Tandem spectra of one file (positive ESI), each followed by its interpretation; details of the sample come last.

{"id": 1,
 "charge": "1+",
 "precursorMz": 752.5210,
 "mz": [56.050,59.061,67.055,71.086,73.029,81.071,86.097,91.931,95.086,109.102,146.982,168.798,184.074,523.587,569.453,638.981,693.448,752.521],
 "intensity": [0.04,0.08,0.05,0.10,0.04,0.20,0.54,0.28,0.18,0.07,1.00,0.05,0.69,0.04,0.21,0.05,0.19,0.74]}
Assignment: Ion C40H76NNaO8P+, likely [M+Na]+ of C40H76NO8P; structure open. Likely class: Glycerophospholipids. Confidence 0.87. It comes off at 660 s.
Assigned peaks: 752.521 C40H76NNaO8P+ precursor; 693.448 C37H67NaO8P+ (C3H9N lost); 523.587 C36H75O+; 146.982 C2H5NaO4P+; 109.102 C8H13+; 95.086 C7H11+; 86.097 C5H12N+; 81.071 C6H9+; 73.029 C3H5O2+; 71.086 C5H11+; 67.055 C5H7+; 56.050 C3H6N+

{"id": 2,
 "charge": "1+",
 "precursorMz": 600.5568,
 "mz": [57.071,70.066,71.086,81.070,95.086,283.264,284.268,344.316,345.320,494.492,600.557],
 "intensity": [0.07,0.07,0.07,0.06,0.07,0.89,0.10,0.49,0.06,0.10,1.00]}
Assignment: Formula candidates: C36H74NO5+, score 0.53. Assuming C36H74NO5+: main product ions: 344.316 C20H42NO3+, 283.264 C18H35O2+, 95.086 C7H11+, 81.070 C6H9+, 71.086 C5H11+, 57.071 C4H9+. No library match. It comes off at 664 s.

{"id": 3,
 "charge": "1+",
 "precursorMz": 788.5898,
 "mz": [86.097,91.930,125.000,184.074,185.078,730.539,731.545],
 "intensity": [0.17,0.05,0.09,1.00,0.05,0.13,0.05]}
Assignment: Ion formula probably C42H83N3O8P+. Confidence 0.67. It comes off at 666 s.
Assigned peaks: 730.539 C40H77NO8P+ (C2H6N2 lost); 86.097 C5H12N+

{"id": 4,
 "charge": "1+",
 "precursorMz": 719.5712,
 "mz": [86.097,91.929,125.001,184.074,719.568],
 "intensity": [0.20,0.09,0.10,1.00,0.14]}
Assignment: Ion C39H80N2O7P+, likely [M+H]+ of C39H79N2O7P; structure open. Confidence 0.86. It comes off at 666 s.
Assigned peaks: 719.568 C39H80N2O7P+ precursor; 125.001 C2H6O4P+; 86.097 C5H12N+

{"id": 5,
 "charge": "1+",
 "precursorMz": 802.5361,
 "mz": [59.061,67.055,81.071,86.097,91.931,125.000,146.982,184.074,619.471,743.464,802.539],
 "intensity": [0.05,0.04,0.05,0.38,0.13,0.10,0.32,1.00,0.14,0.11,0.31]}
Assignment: Ion formula probably C44H78NNaO8P+. Confidence 0.87. It comes off at 666 s.
Assigned peaks: 802.539 C44H78NNaO8P+ precursor; 743.464 C41H69NaO8P+ (C3H9N lost); 146.982 C2H5NaO4P+; 86.097 C5H12N+; 81.071 C6H9+; 67.055 C5H7+

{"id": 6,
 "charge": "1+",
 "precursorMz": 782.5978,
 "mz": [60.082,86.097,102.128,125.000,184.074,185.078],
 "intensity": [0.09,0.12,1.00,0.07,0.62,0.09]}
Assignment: Small ions: 102.128 C6H16N+, 86.097 C5H12N+, 60.082 C3H10N+. No confident formula. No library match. It comes off at 667 s.

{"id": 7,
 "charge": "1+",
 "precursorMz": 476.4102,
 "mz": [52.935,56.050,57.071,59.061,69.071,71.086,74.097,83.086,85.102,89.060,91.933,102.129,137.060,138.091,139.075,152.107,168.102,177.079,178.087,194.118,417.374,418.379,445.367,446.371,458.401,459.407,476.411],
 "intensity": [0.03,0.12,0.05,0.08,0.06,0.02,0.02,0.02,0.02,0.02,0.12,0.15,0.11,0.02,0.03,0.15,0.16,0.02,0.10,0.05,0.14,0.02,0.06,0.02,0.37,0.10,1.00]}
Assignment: [M+H]+ of C30H53NO3; a weak lead is CCCCCCNC(=O)CCC(C)C1CCC2C3C(O)CC4CC(O)CCC4(C)C3CCC12C or something close to it. Confidence 0.60. It comes off at 670 s.
Assigned peaks: 476.411 C30H54NO3+ precursor; 458.401 C30H52NO2+ (H2O lost); 417.374 C28H49O2+ (C2H5NO lost); 194.118 C11H16NO2+; 178.087 C10H12NO2+; 168.102 C9H14NO2+; 152.107 C9H14NO+; 139.075 C8H11O2+; 138.091 C8H12NO+; 137.060 C8H9O2+; 102.129 C6H16N+; 85.102 C6H13+; 83.086 C6H11+; 74.097 C4H12N+; 71.086 C5H11+; 69.071 C5H9+; 57.071 C4H9+; 56.050 C3H6N+
Structure candidates for C30H53NO3 [M+H]+, most likely first: CCCCCCNC(=O)CCC(C)C1CCC2C3C(O)CC4CC(O)CCC4(C)C3CCC12C (29%); CCCCCCNC(=O)CCC(C)C1CCC2C3CC(O)C4CC(O)CCC4(C)C3CCC12C (in silico) (5%); something else (66%)

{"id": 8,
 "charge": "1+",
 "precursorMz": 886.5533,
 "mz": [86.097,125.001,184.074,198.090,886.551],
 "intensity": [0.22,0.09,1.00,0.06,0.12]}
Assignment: Ion formula probably C48H82NNaO10P+. This ion alone may not settle the call. Confidence 0.62. It comes off at 671 s.
Assigned peaks: 86.097 C5H12N+

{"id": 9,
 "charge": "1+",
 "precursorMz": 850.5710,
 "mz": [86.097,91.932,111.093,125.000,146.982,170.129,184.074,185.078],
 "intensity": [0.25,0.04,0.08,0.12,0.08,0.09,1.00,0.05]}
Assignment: Small ions: 111.093 C6H11N2+, 86.097 C5H12N+. No confident formula. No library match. It comes off at 673 s.

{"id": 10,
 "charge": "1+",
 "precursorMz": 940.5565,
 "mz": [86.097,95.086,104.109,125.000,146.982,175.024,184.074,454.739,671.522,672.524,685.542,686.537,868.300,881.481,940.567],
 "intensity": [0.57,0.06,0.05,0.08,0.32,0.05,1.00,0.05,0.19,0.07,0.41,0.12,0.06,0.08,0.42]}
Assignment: Small ions: 95.086 C7H11+, 86.097 C5H12N+. No confident formula. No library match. It comes off at 674 s.

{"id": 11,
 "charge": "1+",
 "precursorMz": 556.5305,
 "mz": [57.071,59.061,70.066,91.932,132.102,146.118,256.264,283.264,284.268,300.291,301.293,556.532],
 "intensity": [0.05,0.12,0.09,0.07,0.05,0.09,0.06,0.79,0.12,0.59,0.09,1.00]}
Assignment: Ion formula probably C34H70NO4+. Confidence 0.88. It comes off at 676 s.
Assigned peaks: 556.532 C34H70NO4+ precursor; 300.291 C18H38NO2+; 283.264 C18H35O2+; 256.264 C16H34NO+; 146.118 C7H16NO2+; 132.102 C6H14NO2+; 70.066 C4H8N+; 57.071 C4H9+

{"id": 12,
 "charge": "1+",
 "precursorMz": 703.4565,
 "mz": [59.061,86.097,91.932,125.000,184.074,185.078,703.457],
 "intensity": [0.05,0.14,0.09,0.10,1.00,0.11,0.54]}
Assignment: Small ions: 86.097 C5H12N+, 59.061 C2H7N2+. No confident formula. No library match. It comes off at 678 s.

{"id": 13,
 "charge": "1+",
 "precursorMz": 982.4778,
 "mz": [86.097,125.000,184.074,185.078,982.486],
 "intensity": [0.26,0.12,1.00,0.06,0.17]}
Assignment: Ion formula probably C49H79KNNaO13P+. This ion alone may not settle the call. Confidence 0.52. It comes off at 679 s.
Assigned peaks: 982.486 C49H79KNNaO13P+ precursor; 86.097 C5H12N+

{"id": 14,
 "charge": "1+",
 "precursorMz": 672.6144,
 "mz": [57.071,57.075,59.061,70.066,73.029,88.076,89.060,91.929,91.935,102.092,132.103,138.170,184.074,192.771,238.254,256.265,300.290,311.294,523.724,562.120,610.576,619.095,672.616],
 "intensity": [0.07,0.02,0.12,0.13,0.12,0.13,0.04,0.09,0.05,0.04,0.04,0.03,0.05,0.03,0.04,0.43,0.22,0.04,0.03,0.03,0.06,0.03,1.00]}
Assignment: Ion formula probably C40H82NO6+. Confidence 0.65. It comes off at 680 s.
Assigned peaks: 672.616 C40H82NO6+ precursor; 610.576 C38H76NO4+ (C2H6O2 lost); 311.294 C20H39O2+; 300.290 C18H38NO2+; 256.265 C16H34NO+; 238.254 C16H32N+; 132.103 C6H14NO2+; 102.092 C5H12NO+; 88.076 C4H10NO+; 73.029 C3H5O2+; 70.066 C4H8N+; 57.071 C4H9+

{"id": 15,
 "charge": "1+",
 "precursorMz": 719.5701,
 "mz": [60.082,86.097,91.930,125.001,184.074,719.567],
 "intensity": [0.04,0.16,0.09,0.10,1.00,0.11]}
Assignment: Ion C39H80N2O7P+, likely [M+H]+ of C39H79N2O7P; structure open. Confidence 0.86. It comes off at 682 s.
Assigned peaks: 719.567 C39H80N2O7P+ precursor; 125.001 C2H6O4P+; 86.097 C5H12N+; 60.082 C3H10N+

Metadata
Organism or sample type: Homo sapiens
Instrument: Q-Exactive
Preparation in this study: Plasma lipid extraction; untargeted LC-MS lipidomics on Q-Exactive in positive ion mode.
Method: positive mode LC-MS, Q-Exactive
Clinical group: normal control
Material: plasma
Project: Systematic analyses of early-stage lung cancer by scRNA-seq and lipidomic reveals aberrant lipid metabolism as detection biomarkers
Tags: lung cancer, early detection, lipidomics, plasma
